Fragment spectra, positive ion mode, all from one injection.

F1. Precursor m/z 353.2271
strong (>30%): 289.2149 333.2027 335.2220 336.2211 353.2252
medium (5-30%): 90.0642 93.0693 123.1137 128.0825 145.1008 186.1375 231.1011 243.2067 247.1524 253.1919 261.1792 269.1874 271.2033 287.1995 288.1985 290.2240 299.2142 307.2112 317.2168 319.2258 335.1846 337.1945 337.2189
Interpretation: Tentative composition C20H31O5+. The selected precursor is its M+2 isotope peak. RT 4.5 min.

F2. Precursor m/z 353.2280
strong (>30%): 243.2082 [C18H27+] 271.2076 [C19H27O+ (loss of CH6O4)] 289.2164 [C19H29O2+ (loss of CH2O2 + H2O)] 335.2222 [C20H31O4+ (loss of H2O)]
medium (5-30%): 95.0408 121.1047 123.1162 [C9H15+] 151.1132 [C10H15O+] 160.1244 173.1316 [C13H17+] 184.0915 185.1380 201.0903 203.1093 207.1419 217.1565 [C15H21O+] 233.1132 244.2091 246.2262 253.1954 [C19H25+] 276.1619 283.1230 289.1838 290.2194 291.2043 299.1988 [C20H27O2+ (loss of 3 H2O)] 336.2194 351.2007
Interpretation: Ion C20H33O5+, likely [M+H]+ of C20H32O5; structure open. This scan alone may not settle the call. RT 4.4 min.

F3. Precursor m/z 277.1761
strong (>30%): 231.1725 [C16H23O+ (loss of CH2O2)] 277.1802 [C17H25O3+ (precursor)]
medium (5-30%): 121.0543 139.0742 [C8H11O2+] 149.1250 151.0729 159.1152 [C12H15+] 161.1245 186.1243 214.1601 221.1537 [C14H21O2+ (loss of C3H4O)] 233.0632 237.0701 254.9474 260.1656
weak (<5%): 117.0663 185.1864
Interpretation: Tentative composition C17H25O3+. This scan alone may not settle the call. RT 4.4 min.
Ranked candidates for C17H24O3 [M+H]+: 13-Keto-8(14)-Podocarpen-18-oic acid, CC1(C(=O)O)CCCC2(C)C3CCC(=O)C=C3CCC12, p=0.10 | 17-oxatricyclo[9.4.3.01,11]octadec-13-ene-16,18-dione, O=C1OC(=O)C23CC=CCC12CCCCCCCCC3, p=0.03 | something else, p=0.87

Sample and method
Species: Homo sapiens
Instrument: maXis
Preparation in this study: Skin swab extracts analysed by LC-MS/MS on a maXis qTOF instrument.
Run details: material: skin swab extract
Study: skin swabs
